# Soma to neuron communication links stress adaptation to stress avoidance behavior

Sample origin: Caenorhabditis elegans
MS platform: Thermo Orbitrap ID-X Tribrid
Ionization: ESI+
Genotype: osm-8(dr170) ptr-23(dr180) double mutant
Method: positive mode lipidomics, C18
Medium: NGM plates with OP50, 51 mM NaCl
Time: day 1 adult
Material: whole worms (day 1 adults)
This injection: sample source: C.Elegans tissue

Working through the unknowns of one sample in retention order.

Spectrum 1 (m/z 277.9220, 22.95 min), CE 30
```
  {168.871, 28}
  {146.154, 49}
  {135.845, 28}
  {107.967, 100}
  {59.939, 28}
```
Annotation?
Reads as inorganic or metal-containing ion. Confidence 0.65. The spectrum may be mixed.

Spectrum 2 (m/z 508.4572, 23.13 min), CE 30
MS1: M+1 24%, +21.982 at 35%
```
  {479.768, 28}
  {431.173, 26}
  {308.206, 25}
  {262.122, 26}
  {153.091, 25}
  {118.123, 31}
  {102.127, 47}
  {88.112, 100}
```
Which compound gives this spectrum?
Fragments with one fitting formula: 153.091 C9H13O2+, 118.123 C6H16NO+, 102.127 C6H16N+, 88.112 C5H14N+. Formula: undetermined. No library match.

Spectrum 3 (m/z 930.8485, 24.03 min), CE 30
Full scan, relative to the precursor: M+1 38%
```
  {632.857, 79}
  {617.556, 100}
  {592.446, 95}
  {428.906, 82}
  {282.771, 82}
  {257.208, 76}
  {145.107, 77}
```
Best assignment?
Ion formula probably C59H112NO6+. Much of the strong signal is not assigned to this ion.

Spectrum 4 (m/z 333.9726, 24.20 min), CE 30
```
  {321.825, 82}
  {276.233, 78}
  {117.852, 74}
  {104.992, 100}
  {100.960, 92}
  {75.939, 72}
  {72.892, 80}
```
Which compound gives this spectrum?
Reads as inorganic or metal-containing ion. Confidence 0.65. The spectrum may be mixed.

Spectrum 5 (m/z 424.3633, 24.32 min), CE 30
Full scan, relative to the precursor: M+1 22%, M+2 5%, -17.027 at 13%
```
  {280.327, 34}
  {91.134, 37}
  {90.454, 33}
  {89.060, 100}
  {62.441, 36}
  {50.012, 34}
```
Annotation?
Ion formula probably C22H50NO6+. This scan alone may not settle the call. Much of the strong signal is not assigned to this ion.

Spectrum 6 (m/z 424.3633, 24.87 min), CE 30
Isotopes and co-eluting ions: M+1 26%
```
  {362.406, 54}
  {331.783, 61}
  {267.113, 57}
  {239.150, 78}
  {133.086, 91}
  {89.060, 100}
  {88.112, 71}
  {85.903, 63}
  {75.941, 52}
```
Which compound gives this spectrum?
Ion formula probably C22H50NO6+.

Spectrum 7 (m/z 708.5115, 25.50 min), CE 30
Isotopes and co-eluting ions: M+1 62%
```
  {708.505, 26} = C49H67NNaO+ precursor
  {663.451, 42} = C47H60NaO+
  {607.389, 56} = C43H52NaO+
  {551.329, 83}
  {541.863, 23}
  {495.266, 100} = C35H36NaO+
  {354.656, 22}
  {225.093, 20}
  {101.991, 22}
```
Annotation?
Ion formula probably C49H67NNaO+. This scan alone may not settle the call. Confidence 0.86.

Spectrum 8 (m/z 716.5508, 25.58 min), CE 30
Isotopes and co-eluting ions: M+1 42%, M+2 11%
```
  {586.766, 28}
  {133.086, 90} = C6H13O3+
  {113.818, 26}
  {89.060, 100} = C4H9O2+
  {82.751, 34}
```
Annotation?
Likely formula C36H74O12 ([M+NH4]+, ion C36H78NO12+). This scan alone may not settle the call. Confidence 0.80.
Chance of each structure for C36H74O12 [M+NH4]+: CCCCCCCCCCCCCCOCCOCCOCCOCCOCCOCCOCCOCCOCCOCCOCCO, p=38% | other, p=62%

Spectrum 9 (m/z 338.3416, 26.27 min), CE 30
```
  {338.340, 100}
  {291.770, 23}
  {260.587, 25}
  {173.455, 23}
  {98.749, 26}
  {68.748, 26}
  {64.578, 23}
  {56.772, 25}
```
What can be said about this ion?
Ion formula probably C22H44NO+. This scan alone may not settle the call. Much of the strong signal is not assigned to this ion. The spectrum may be mixed.

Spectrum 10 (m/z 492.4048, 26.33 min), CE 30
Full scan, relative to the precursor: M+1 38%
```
  {214.573, 10}
  {165.667, 9}
  {123.464, 8}
  {104.993, 9}
  {102.128, 100} = C6H16N+
  {81.469, 9}
  {70.501, 9}
```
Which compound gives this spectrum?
Ion formula probably C30H54NO4+. This scan alone may not settle the call. Confidence 0.86.

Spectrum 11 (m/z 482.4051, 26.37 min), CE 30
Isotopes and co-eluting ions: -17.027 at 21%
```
  {283.174, 67} = C12H27O7+
  {257.655, 52}
  {214.345, 43}
  {133.086, 100}
  {131.669, 44}
  {89.060, 81}
  {73.563, 42}
  {58.325, 45}
```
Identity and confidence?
Likely formula C25H52O7 ([M+NH4]+, ion C25H56NO7+). Likely class: Organooxygen compounds. Confidence 0.98.
Chance of each structure for C25H52O7 [M+NH4]+: CCCCCCCCCCCCCOCCOCCOCCOCCOCCOCCO, p=30% | CCCCCCCCCCCC(C)OCCOCCOCCOCCOCCOCCO (in silico), p=4% | CC(C)CCCCCCCCCCOCCOCCOCCOCCOCCOCCO, p=3% | other, p=63%

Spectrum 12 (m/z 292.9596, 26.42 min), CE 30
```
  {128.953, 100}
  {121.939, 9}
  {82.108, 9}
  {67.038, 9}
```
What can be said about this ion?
Reads as inorganic or metal-containing ion. Confidence 0.65. The spectrum may be mixed.

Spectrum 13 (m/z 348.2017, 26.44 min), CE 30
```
  {192.070, 46}
  {169.085, 65} = C9H13O3+
  {97.064, 57} = C6H9O+
  {88.112, 100} = C5H14N+
  {51.910, 56}
```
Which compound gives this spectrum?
Ion formula probably C16H30NO7+. Another ion of the same compound would help confirm this. Confidence 0.84. The spectrum may be mixed.

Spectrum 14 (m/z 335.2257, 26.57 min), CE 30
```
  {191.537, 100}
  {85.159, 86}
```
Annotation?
Ion formula probably C16H32NO6+. What was isolated is the M+1 isotope of that ion. The spectrum may be mixed.

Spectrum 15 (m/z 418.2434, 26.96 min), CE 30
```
  {169.085, 47} = C9H13O3+
  {144.993, 39}
  {111.080, 50} = C7H11O+
  {97.065, 56} = C6H9O+
  {88.112, 100} = C5H14N+
  {74.097, 86} = C4H12N+
  {59.060, 59}
```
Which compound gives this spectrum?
Ion formula probably C20H36NO8+. Another ion of the same compound would help confirm this. Confidence 0.68. The spectrum may be mixed.

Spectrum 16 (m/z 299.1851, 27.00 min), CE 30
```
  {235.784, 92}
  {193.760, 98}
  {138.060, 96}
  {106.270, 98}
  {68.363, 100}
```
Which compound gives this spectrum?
Ion formula probably C16H27O5+. Another ion of the same compound would help confirm this. Much of the strong signal is not assigned to this ion. The spectrum may be mixed.

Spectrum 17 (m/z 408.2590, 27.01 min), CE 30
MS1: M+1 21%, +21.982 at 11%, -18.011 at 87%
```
  {294.112, 39}
  {115.076, 60} = C6H11O2+
  {113.060, 54} = C6H9O2+
  {101.060, 37} = C5H9O2+
  {99.044, 57} = C5H7O2+
  {97.064, 100} = C6H9O+
  {60.033, 41}
```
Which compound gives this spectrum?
Ion formula probably C19H38NO8+. Another ion of the same compound would help confirm this. Confidence 0.77.

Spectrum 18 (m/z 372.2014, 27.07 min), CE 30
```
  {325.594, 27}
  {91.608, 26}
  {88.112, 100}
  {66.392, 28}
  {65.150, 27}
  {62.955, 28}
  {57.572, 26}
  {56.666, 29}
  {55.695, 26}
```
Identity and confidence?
Ion formula probably C18H30NO7+. Another ion of the same compound would help confirm this. Much of the strong signal is not assigned to this ion. The spectrum may be mixed.

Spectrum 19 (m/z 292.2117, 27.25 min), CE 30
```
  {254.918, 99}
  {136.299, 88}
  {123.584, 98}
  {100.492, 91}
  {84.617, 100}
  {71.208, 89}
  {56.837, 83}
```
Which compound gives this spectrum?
Ion formula probably C14H30NO5+. Another ion of the same compound would help confirm this. Much of the strong signal is not assigned to this ion. The spectrum may be mixed.

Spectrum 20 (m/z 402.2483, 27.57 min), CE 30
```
  {395.795, 25}
  {369.806, 34}
  {194.924, 28}
  {169.088, 33} = C12H11N+•
  {102.127, 26} = C6H16N+
  {88.112, 100} = C5H14N+
  {71.015, 28}
```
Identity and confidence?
Ion formula probably C20H36NO7+. This scan alone may not settle the call. Confidence 0.71. The spectrum may be mixed.

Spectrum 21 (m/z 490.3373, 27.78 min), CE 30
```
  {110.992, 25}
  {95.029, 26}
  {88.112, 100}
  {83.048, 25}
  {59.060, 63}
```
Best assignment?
Fragments with one fitting formula: 88.112 C5H14N+, 59.060 C2H7N2+. Formula: undetermined. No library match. The spectrum may be mixed.

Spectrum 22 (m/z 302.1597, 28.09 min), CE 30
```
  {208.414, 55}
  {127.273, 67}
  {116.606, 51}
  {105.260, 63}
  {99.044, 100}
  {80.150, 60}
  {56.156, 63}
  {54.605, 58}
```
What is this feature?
Ion formula probably C14H24NO6+. This scan alone may not settle the call. Much of the strong signal is not assigned to this ion. The spectrum may be mixed.
